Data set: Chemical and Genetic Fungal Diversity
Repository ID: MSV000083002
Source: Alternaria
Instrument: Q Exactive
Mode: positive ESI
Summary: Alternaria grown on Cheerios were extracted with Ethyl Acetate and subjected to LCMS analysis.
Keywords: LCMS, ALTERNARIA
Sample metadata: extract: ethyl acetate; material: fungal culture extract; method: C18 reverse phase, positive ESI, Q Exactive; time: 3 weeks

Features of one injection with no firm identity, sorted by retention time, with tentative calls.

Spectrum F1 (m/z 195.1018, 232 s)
{"data": [[91.0542, 4], [93.0699, 13, "C7H9+"], [105.0699, 6, "C8H9+"], [107.0856, 6, "C8H11+"], [111.0804, 4, "C7H11O+"], [113.0597, 5, "C6H9O2+"], [121.0648, 13, "C8H9O+"], [121.1012, 48], [123.0804, 3], [131.0856, 11, "C10H11+"], [149.0961, 100, "C10H13O+"], [150.1002, 6], [177.0909, 4], [178.0860, 5]]}
Interpretation: Best ion formula, uncertain: C11H15O3+. A better scan would help confirm this.

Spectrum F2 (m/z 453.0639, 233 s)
{"data": [[86.0600, 9], [286.0622, 14, "C19H10O3+•"], [287.0700, 100, "C19H11O3+"], [288.0747, 18], [314.0572, 7], [315.0650, 53, "C20H11O4+"], [316.0715, 31], [317.0762, 3], [333.0756, 11, "C20H13O5+"], [343.0418, 11, "C21H11O3S+"], [371.0368, 30], [372.0403, 5], [389.0475, 6, "C22H13O5S+"], [399.0317, 9], [417.0425, 6, "C23H13O6S+"], [435.0529, 90, "C23H15O7S+"], [436.0561, 17], [453.0631, 7, "C23H17O8S+ (precursor)"]]}
Interpretation: Likely formula C23H16O8S ([M+H]+, ion C23H17O8S+).

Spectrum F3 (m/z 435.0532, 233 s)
{"data": [[286.0622, 4], [287.0700, 30, "C19H11O3+"], [288.0748, 6], [315.0650, 40, "C20H11O4+"], [316.0724, 100, "C20H12O4+•"], [317.0761, 14], [329.0265, 5], [343.0416, 5, "C21H11O3S+"], [347.0370, 6, "C20H11O4S+"], [371.0368, 15], [399.0317, 9], [435.0530, 61, "C23H15O7S+ (precursor)"]]}
Interpretation: Best ion formula, uncertain: C23H15O7S+. This ion alone may not settle the call.

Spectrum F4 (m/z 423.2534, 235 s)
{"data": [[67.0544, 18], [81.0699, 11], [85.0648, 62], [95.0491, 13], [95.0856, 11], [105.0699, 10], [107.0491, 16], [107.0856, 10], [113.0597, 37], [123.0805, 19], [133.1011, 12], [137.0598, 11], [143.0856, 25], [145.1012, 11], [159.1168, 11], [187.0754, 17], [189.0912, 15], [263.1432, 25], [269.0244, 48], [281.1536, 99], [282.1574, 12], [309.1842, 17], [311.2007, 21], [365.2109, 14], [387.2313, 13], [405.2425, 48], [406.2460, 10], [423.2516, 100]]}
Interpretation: Neutral losses: H2O to 405.2425, 2 H2O to 387.2313. Low-mass fragments fit 159.1168 C12H15+, 145.1012 C11H13+, 143.0856 C11H11+, 137.0598 C8H9O2+, 123.0805 C8H11O+, 113.0597 C6H9O2+, 107.0856 C8H11+, 107.0491 C7H7O+, 105.0699 C8H9+, 95.0856 C7H11+, 95.0491 C6H7O+, 85.0648 C5H9O+, 81.0699 C6H9+, 67.0544 C5H7+.

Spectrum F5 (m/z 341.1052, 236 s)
{"data": [[67.0544, 15, "C5H7+"], [79.0543, 11, "C6H7+"], [81.0699, 44, "C6H9+"], [91.0542, 17, "C7H7+"], [93.0699, 22, "C7H9+"], [95.0855, 100, "C7H11+"], [105.0699, 16, "C8H9+"], [107.0492, 16, "C7H7O+"], [107.0855, 12, "C8H11+"], [109.0285, 11, "C6H5O2+"], [119.0856, 15, "C9H11+"], [131.0856, 10, "C10H11+"], [133.1012, 12], [137.0233, 16, "C7H5O3+"], [139.0390, 21, "C7H7O3+"], [151.0390, 18, "C8H7O3+"], [153.0182, 26, "C7H5O4+"], [155.0338, 11, "C7H7O4+"], [157.1012, 14, "C12H13+"], [163.0388, 11, "C9H7O3+"], [173.0963, 12, "C12H13O+"], [176.0682, 25], [185.0961, 20, "C13H13O+"], [203.1065, 23, "C13H15O2+"], [213.0903, 14, "C14H13O2+"], [231.1017, 58, "C14H15O3+"], [249.1131, 21, "C14H17O4+"], [323.0948, 13, "C16H19O5S+"]]}
Interpretation: Best ion formula, uncertain: C16H21O6S+.

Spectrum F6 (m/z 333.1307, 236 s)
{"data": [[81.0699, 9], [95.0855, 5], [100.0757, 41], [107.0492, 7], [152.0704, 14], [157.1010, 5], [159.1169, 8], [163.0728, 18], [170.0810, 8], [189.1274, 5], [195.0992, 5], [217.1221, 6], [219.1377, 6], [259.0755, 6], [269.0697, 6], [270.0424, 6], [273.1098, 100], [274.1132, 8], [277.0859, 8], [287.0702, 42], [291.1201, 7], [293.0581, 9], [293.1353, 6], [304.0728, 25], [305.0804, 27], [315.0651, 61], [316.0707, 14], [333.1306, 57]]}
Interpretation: Best ion formula, uncertain: C16H22NaO6+.

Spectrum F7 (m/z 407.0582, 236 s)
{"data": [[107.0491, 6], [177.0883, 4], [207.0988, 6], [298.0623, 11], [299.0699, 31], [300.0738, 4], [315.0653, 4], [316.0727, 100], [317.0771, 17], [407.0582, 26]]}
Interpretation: Formula candidates: C14H19N2O8S2+ 0.12. Low-mass fragments fit 107.0491 C7H7O+.

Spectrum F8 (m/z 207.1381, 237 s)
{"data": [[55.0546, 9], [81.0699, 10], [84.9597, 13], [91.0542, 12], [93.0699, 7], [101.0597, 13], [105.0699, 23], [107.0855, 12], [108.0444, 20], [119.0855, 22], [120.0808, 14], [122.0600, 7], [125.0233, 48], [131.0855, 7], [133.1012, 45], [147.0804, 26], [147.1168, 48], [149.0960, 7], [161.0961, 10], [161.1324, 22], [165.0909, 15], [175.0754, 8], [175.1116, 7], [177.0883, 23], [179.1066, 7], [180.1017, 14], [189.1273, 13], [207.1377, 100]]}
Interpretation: Neutral losses: H2O to 189.1273, C3H6 to 165.0909, CH2O2 to 161.1324, C2H6O to 161.0961. Low-mass fragments fit 161.1324 C12H17+, 149.0960 C10H13O+, 131.0855 C10H11+, 119.0855 C9H11+, 107.0855 C8H11+, 105.0699 C8H9+, 101.0597 C5H9O2+, 93.0699 C7H9+, 91.0542 C7H7+, 81.0699 C6H9+, 55.0546 C4H7+. Commonly read as 91.0542 (benzyl or tropylium), though other structures fit.

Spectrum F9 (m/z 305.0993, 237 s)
{"data": [[69.0336, 2, "C4H5O+"], [81.0698, 2, "C6H9+"], [93.0699, 1, "C7H9+"], [95.0855, 2, "C7H11+"], [107.0492, 2, "C7H7O+"], [107.0856, 1, "C8H11+"], [109.0648, 3, "C7H9O+"], [113.0597, 34, "C6H9O2+"], [114.0631, 3], [123.0806, 1, "C8H11O+"], [133.1014, 1], [139.0390, 2, "C7H7O3+"], [147.0805, 2, "C10H11O+"], [159.0804, 2, "C11H11O+"], [165.0543, 2, "C9H9O3+"], [165.0662, 2], [181.0859, 2, "C10H13O3+"], [189.0906, 2, "C12H13O2+"], [192.0782, 2], [224.1042, 3], [225.1083, 1], [257.1147, 1], [263.0908, 2, "C14H15O5+"], [274.9980, 3], [277.0857, 6], [286.1438, 3], [287.1648, 8], [305.0990, 100, "C14H18NaO6+ (precursor)"]]}
Interpretation: Likely formula C14H18O6 ([M+Na]+, ion C14H18NaO6+).

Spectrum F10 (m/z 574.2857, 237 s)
{"data": [[81.0699, 16, "C6H9+"], [84.0808, 14, "C5H10N+"], [99.0440, 16, "C5H7O2+"], [102.0914, 11, "C5H12NO+"], [115.0390, 13, "C5H7O3+"], [123.1168, 43, "C9H15+"], [145.0496, 4, "C6H9O4+"], [159.0651, 86, "C7H11O4+"], [160.0685, 3], [176.0917, 4, "C7H14NO4+"], [216.1230, 100, "C10H18NO4+"], [217.1263, 6], [242.1386, 5, "C12H20NO4+"], [320.1339, 3], [360.1649, 58, "C16H26NO8+"], [361.1683, 5], [574.2852, 39, "C27H44NO12+ (precursor)"]]}
Interpretation: Best ion formula, uncertain: C27H44NO12+.

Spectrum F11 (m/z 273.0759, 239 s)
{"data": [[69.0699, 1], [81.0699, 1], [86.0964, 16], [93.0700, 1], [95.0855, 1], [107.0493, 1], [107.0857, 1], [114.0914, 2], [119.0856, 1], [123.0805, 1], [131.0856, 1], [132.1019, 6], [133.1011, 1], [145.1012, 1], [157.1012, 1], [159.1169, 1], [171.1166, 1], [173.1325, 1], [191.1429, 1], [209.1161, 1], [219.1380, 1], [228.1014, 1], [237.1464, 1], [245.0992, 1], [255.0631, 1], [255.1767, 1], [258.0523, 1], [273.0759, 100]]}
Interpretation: Low-mass fragments fit 132.1019 C6H14NO2+, 131.0856 C10H11+, 119.0856 C9H11+, 114.0914 C6H12NO+, 86.0964 C5H12N+, 69.0699 C5H9+. Commonly read as 86.0964 (leucine or isoleucine immonium), though other structures fit.

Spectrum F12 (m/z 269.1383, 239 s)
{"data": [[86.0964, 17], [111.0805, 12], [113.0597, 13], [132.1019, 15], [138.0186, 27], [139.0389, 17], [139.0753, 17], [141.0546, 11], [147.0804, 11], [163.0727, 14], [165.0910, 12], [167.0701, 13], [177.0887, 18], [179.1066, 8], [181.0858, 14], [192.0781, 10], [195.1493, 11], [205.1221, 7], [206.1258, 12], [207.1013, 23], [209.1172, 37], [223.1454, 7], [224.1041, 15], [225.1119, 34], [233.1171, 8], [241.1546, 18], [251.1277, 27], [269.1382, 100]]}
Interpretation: Neutral losses: H2O to 251.1277, 2 H2O to 233.1171, C2H4O2 to 209.1172, CH2O2 + H2O to 205.1221. Low-mass fragments fit 141.0546 C7H9O3+, 139.0389 C7H7O3+, 132.1019 C6H14NO2+, 113.0597 C6H9O2+, 111.0805 C7H11O+, 86.0964 C5H12N+. Commonly read as 86.0964 (leucine or isoleucine immonium), though other structures fit.

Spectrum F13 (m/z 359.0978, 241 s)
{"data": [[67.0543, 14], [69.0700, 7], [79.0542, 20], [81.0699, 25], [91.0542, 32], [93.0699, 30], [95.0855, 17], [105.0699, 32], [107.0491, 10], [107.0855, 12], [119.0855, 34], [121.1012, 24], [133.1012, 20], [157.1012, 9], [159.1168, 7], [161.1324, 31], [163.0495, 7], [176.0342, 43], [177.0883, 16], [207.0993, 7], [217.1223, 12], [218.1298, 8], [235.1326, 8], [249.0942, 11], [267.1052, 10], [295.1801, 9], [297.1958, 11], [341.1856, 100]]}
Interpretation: Low-mass fragments fit 157.1012 C12H13+, 119.0855 C9H11+, 107.0855 C8H11+, 107.0491 C7H7O+, 105.0699 C8H9+, 95.0855 C7H11+, 93.0699 C7H9+, 91.0542 C7H7+, 81.0699 C6H9+, 79.0542 C6H7+, 69.0700 C5H9+, 67.0543 C5H7+. Commonly read as 91.0542 (benzyl or tropylium), though other structures fit.

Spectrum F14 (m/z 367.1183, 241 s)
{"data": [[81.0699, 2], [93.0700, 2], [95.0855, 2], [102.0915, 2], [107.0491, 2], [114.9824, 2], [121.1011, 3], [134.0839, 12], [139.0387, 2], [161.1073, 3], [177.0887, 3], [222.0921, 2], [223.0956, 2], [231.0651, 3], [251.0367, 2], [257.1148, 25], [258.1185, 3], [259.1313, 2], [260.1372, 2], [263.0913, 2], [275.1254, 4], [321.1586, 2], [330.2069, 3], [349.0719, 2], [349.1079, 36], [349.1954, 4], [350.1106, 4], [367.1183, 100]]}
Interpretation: Formula candidates: C14H19N6O4S+ 0.21. Neutral losses: H2O to 349.1079. Low-mass fragments fit 161.1073 C10H13N2+, 139.0387 C7H7O3+, 107.0491 C7H7O+, 102.0915 C5H12NO+, 95.0855 C7H11+, 81.0699 C6H9+.

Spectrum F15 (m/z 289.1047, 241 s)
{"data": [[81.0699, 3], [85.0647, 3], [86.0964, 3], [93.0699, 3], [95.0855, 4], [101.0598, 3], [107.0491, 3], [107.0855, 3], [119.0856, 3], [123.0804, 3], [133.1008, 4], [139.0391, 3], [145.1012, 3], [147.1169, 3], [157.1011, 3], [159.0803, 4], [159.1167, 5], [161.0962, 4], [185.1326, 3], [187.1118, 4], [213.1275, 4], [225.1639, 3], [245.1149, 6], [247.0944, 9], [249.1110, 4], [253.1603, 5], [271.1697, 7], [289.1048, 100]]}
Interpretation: Neutral losses: C2H2O to 247.0944, CO2 to 245.1149. Low-mass fragments fit 159.1167 C12H15+, 157.1011 C12H13+, 145.1012 C11H13+, 139.0391 C7H7O3+, 123.0804 C8H11O+, 119.0856 C9H11+, 107.0855 C8H11+, 107.0491 C7H7O+, 101.0598 C5H9O2+, 95.0855 C7H11+, 93.0699 C7H9+, 86.0964 C5H12N+, 85.0647 C5H9O+, 81.0699 C6H9+. Commonly read as 86.0964 (leucine or isoleucine immonium), though other structures fit.

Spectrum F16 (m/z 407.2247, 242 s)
{"data": [[107.0491, 49, "C7H7O+"], [107.0855, 3], [133.0648, 8, "C9H9O+"], [150.0913, 7, "C9H12NO+"], [159.1167, 3], [163.0726, 44, "C6H7N6+"], [163.1110, 3], [168.1019, 20, "C9H14NO2+"], [177.0883, 95, "C7H9N6+"], [177.1271, 4], [178.0925, 4], [187.1120, 4], [194.0814, 4, "C10H12NO3+"], [205.1220, 6], [207.0988, 100, "C8H11N6O+"], [208.1021, 5], [239.1249, 14], [253.1406, 13], [261.1234, 5], [269.1356, 29], [278.1388, 5], [283.1513, 32], [301.1620, 5, "C11H21N6O4+"], [316.0725, 9], [345.1891, 4], [354.2061, 8], [372.2169, 23], [390.2274, 16]]}
Interpretation: Likely formula C15H30N6O7 ([M+H]+, ion C15H31N6O7+).
Candidates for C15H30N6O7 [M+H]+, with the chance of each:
  49% COCOCN(COC)c1nc(N(CO)COC)nc(N(COC)COC)n1
  51% other

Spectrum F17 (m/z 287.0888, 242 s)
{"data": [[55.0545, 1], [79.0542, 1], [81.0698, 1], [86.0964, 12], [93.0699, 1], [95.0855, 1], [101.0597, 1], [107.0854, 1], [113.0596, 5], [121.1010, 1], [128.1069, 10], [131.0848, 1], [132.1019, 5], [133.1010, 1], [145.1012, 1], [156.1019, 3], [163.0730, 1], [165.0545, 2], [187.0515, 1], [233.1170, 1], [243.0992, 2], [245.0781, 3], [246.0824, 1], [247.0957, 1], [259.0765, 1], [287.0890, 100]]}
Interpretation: Formula candidates: C12H19N2O2S2+ 0.08. Neutral losses: C2H2O to 245.0781, CO2 to 243.0992. Low-mass fragments fit 156.1019 C8H14NO2+, 132.1019 C6H14NO2+, 128.1069 C7H14NO+, 113.0596 C6H9O2+, 107.0854 C8H11+, 101.0597 C5H9O2+, 95.0855 C7H11+, 93.0699 C7H9+, 86.0964 C5H12N+, 81.0698 C6H9+. Commonly read as 86.0964 (leucine or isoleucine immonium), though other structures fit.

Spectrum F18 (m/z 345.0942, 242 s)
{"data": [[81.0699, 8, "C6H9+"], [83.0103, 23, "C2H4NaO2+"], [95.0854, 7, "C7H11+"], [131.0856, 7, "C10H11+"], [143.0855, 7, "C11H11+"], [155.0339, 6, "C7H7O4+"], [157.0647, 25, "C11H9O+"], [158.0725, 10, "C11H10O+•"], [159.0804, 9, "C11H11O+"], [160.0882, 48, "C11H12O+•"], [163.0726, 41, "C8H12NaO2+"], [173.0960, 13, "C12H13O+"], [175.1117, 17, "C12H15O+"], [177.0883, 100, "C9H14NaO2+"], [185.0597, 54, "C12H9O2+"], [187.0752, 6, "C12H11O2+"], [189.0911, 6, "C12H13O2+"], [201.0911, 22, "C13H13O2+"], [203.0703, 8, "C12H11O3+"], [207.0988, 61], [217.0855, 8, "C13H13O3+"], [231.0651, 60, "C13H11O4+"], [239.1248, 6], [241.0833, 10, "C13H14NaO3+"], [245.0807, 18, "C14H13O4+"], [263.0913, 55, "C14H15O5+"], [285.0732, 15, "C14H14NaO5+"], [345.0942, 86, "C16H18NaO7+ (precursor)"]]}
Interpretation: Likely formula C16H18O7 ([M+Na]+, ion C16H18NaO7+). A better scan would help confirm this.

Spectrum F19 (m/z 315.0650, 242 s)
{"data": [[177.0883, 1], [259.0751, 1, "C18H11O2+"], [287.0701, 21, "C19H11O3+"], [288.0735, 2], [315.0649, 100, "C20H11O4+ (precursor)"]]}
Interpretation: Best ion formula, uncertain: C20H11O4+.
Candidates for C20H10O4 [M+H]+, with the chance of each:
  25% 6-(5,8-dioxonaphthalen-2-yl)naphthalene-1,4-dione, O=C1C=CC(=O)c2cc(-c3ccc4c(c3)C(=O)C=CC4=O)ccc21
  5% O=C1C=CC(=O)c2c1cccc2-c1cccc2c1C(=O)C=CC2=O (in silico)
  3% O=C1C=CC(=O)c2cc(-c3cccc4c3C(=O)C=CC4=O)ccc21
  67% other
